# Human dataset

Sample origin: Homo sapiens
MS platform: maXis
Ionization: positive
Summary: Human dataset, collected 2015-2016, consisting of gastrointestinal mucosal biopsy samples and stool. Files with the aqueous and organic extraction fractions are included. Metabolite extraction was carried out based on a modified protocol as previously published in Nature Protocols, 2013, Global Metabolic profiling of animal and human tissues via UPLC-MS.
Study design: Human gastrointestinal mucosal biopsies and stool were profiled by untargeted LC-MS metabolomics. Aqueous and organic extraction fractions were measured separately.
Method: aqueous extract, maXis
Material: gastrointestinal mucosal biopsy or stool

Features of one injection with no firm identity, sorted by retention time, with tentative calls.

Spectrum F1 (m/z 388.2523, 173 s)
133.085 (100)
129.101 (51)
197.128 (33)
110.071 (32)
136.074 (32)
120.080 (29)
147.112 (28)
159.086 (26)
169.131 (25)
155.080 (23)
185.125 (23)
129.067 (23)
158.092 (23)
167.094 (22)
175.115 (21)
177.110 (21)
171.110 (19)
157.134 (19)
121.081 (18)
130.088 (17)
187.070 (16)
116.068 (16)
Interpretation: Best ion formula, uncertain: C16H38NO9+. This scan alone may not settle the call.

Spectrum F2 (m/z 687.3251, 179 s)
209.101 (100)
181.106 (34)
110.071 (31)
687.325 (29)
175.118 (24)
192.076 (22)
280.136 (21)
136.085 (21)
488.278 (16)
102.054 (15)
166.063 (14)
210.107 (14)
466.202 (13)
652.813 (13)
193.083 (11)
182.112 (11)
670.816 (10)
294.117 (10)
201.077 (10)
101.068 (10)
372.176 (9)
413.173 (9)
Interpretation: Low-mass fragments fit 102.054 C4H8NO2+. No confident formula. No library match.

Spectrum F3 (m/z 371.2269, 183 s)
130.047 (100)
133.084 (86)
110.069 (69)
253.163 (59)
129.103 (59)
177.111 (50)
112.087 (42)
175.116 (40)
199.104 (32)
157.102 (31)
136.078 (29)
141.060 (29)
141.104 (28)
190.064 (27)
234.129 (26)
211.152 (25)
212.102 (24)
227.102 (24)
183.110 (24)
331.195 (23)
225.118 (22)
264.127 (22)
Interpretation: No confident formula. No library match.

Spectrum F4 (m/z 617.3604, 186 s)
617.361 (100) precursor
253.164 (26)
399.235 (22)
225.122 (14)
540.003 (12)
516.313 (9) C22H42N7O7+
470.306 (8)
555.358 (7) C25H47N8O6+
382.204 (7)
112.087 (7) C5H10N3+
211.152 (7)
115.085 (6)
400.238 (6)
558.015 (6)
110.069 (6) C5H8N3+
358.208 (6)
243.133 (5)
371.238 (5)
599.349 (5) C26H47N8O8+
477.988 (5)
498.302 (4) C22H40N7O6+
475.990 (4)
Interpretation: Best ion formula, uncertain: C26H49N8O9+. Confidence 0.68.

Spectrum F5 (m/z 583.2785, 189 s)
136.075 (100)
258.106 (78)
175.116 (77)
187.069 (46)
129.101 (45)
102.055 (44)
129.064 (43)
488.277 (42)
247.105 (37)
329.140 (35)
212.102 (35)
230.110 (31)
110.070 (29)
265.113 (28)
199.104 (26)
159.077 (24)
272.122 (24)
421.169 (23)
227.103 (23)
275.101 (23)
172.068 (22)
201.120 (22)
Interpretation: Low-mass fragments fit 102.055 C4H8NO2+. No confident formula. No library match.

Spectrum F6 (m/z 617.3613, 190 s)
617.361 (100) precursor
253.165 (27)
399.233 (21)
225.121 (11)
516.310 (8) C22H42N7O7+
358.206 (8)
555.359 (7) C25H47N8O6+
470.308 (6)
211.154 (5) C10H19N4O+
382.207 (5)
498.304 (5) C22H40N7O6+
371.236 (4)
400.236 (4)
599.349 (4) C26H47N8O8+
115.086 (4) C5H11N2O+
112.086 (4) C5H10N3+
197.128 (3) C10H17N2O2+
243.132 (3)
556.362 (3)
540.005 (3)
417.241 (3)
228.169 (3) C11H22N3O2+
Interpretation: Best ion formula, uncertain: C26H49N8O9+. Confidence 0.68.

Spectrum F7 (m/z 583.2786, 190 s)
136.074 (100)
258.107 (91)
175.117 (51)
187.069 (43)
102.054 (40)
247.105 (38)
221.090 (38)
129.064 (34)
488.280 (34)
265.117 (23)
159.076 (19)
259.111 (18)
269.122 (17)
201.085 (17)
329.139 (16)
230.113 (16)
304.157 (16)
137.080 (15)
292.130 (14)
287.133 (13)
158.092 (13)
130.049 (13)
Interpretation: Low-mass fragments fit 102.054 C4H8NO2+. No confident formula. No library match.

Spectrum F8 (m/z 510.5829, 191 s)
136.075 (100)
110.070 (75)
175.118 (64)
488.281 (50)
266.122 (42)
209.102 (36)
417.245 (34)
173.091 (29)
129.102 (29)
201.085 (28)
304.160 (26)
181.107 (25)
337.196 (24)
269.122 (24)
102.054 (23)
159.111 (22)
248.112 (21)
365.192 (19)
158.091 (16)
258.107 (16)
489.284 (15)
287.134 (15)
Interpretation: Low-mass fragments fit 102.054 C4H8NO2+. No confident formula. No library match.

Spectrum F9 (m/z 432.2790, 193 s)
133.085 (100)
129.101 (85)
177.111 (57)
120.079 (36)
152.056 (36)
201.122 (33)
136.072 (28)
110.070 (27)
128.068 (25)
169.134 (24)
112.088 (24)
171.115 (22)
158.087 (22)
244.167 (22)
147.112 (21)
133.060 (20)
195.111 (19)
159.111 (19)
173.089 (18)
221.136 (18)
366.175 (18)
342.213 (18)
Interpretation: Ion formula C18H42NO10+; adduct and structure open. This scan alone may not settle the call.

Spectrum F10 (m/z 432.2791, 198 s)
133.085 (100) C6H13O3+
177.111 (64) C8H17O4+
129.102 (32)
134.087 (21)
415.252 (19) C18H39O10+
136.075 (16) C8H10NO+
152.056 (15) C4H10NO5+
199.106 (14)
178.112 (13)
110.070 (13)
143.079 (11)
175.100 (11)
181.096 (10)
127.083 (10)
288.147 (10)
195.076 (10)
221.136 (10) C10H21O5+
142.123 (9) C8H16NO+
130.064 (9) C9H8N+
243.136 (9)
197.127 (9)
120.078 (9)
Interpretation: Best ion formula, uncertain: C18H42NO10+. This scan alone may not settle the call. Confidence 0.90.

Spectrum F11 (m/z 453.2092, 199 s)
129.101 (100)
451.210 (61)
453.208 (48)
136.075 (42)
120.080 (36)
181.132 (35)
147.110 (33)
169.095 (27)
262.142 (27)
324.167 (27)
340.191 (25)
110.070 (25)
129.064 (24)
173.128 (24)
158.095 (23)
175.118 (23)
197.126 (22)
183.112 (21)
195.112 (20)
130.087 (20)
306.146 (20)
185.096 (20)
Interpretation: Neutral losses: C5H7NO3 to 324.167. No confident formula. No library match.

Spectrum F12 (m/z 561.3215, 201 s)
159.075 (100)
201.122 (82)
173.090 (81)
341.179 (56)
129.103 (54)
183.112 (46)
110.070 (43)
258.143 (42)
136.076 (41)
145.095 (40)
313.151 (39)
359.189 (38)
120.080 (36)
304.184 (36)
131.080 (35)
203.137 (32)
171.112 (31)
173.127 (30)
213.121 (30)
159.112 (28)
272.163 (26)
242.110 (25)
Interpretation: Low-mass fragments fit 145.095 C6H13N2O2+. No confident formula. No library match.

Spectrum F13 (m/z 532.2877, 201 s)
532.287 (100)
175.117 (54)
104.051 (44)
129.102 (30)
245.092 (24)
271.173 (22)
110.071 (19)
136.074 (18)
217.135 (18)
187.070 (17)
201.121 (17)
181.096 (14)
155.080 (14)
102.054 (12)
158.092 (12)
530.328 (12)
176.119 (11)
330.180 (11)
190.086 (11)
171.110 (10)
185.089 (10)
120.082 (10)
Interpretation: Low-mass fragments fit 102.054 C4H8NO2+. No confident formula. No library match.

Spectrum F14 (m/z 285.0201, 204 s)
108.044 (100) C6H6NO+
156.010 (97) C6H6NO2S+ from *S(=O)(=O)c1ccc(N)cc1
92.049 (19) C6H6N+ from *c1ccc(N)cc1
130.016 (15) C4H5ClN3+ from *Nc1ccc(Cl)nn1
157.014 (7)
132.014 (6)
109.047 (6)
158.008 (4)
93.051 (4)
184.072 (4)
221.041 (2)
Interpretation: Likely Sulfachloropyridazine, Nc1ccc(S(=O)(=O)Nc2ccc(Cl)nn2)cc1 (C10H9ClN4O2S, [M+H]+). Likely class: Benzene and substituted derivatives. Confidence 0.78.
Chance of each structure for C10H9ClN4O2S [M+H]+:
  Sulfachloropyridazine, Nc1ccc(S(=O)(=O)Nc2ccc(Cl)nn2)cc1, p=78%
  Sulfaclozine, Nc1ccc(S(=O)(=O)Nc2cncc(Cl)n2)cc1, p=4%
  not listed, p=18%

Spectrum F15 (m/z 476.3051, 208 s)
159.090 (100)
175.118 (84)
129.101 (81)
214.031 (80)
133.084 (78) C6H13O3+
136.076 (67)
110.071 (56)
170.059 (47) C11H8NO+
120.081 (43)
417.243 (42)
131.068 (39) C6H11O3+
346.185 (38)
130.064 (36)
116.071 (34)
177.111 (30) C8H17O4+
173.090 (29)
269.122 (28)
266.120 (27)
183.147 (27)
155.081 (26)
102.053 (26)
173.129 (25)
Interpretation: Best ion formula, uncertain: C20H46NO11+. This scan alone may not settle the call. Confidence 0.75.

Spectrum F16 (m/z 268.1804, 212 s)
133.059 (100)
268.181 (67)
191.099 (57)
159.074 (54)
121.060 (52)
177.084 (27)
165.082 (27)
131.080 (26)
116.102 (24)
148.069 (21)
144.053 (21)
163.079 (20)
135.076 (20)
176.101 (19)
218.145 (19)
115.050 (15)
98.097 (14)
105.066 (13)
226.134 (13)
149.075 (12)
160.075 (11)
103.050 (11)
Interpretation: Neutral losses: C3H6 to 226.134. Low-mass fragments fit 98.097 C6H12N+. No confident formula. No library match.

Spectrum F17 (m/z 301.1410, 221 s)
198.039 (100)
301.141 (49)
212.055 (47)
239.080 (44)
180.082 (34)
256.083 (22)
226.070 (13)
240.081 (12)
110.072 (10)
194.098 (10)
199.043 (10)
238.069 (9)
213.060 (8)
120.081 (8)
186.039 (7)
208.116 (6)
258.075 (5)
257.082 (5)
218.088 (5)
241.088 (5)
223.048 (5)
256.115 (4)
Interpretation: Likely metal adduct ion. Confidence 0.52.

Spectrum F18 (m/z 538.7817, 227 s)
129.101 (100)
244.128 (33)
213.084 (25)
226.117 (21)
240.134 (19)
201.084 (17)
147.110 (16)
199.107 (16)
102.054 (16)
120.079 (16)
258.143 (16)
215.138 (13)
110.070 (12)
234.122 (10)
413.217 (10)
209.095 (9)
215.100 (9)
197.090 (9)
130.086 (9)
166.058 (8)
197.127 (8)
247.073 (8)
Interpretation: Low-mass fragments fit 147.110 C6H15N2O2+, 102.054 C4H8NO2+. No confident formula. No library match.

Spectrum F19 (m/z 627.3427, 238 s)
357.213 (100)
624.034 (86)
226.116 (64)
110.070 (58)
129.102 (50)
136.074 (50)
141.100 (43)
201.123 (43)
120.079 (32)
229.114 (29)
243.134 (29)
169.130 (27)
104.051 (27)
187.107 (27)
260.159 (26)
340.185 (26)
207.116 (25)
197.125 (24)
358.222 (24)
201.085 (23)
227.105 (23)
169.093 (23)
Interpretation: No confident formula. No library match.

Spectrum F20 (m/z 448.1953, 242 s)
183.079 (100) C13H11O+
129.101 (73)
120.079 (66)
136.074 (61) C8H10NO+
187.104 (53)
173.126 (48)
226.152 (42)
143.079 (42)
201.122 (38)
165.097 (35)
152.055 (32) C4H10NO5+
130.048 (30) C5H8NO3+
159.087 (29)
213.084 (28)
153.067 (27) C12H9+
251.144 (26) C18H19O+
127.087 (26)
264.169 (26)
175.122 (26)
112.085 (25)
248.137 (25)
227.099 (24)
Interpretation: Best ion formula, uncertain: C23H30NO8+. This scan alone may not settle the call. Confidence 0.78.

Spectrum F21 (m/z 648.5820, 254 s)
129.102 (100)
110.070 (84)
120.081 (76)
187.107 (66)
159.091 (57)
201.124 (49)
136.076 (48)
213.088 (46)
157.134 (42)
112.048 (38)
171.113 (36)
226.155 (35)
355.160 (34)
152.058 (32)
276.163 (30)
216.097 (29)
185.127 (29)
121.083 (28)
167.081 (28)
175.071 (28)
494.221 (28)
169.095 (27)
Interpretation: Low-mass fragments fit 112.048 C4H6N3O+. No confident formula. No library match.

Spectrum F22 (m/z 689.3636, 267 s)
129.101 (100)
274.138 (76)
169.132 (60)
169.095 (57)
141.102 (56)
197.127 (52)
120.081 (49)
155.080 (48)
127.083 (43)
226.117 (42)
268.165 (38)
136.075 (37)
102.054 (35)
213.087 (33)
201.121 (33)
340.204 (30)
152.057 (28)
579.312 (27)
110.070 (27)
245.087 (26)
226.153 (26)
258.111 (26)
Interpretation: Low-mass fragments fit 102.054 C4H8NO2+. No confident formula. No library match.
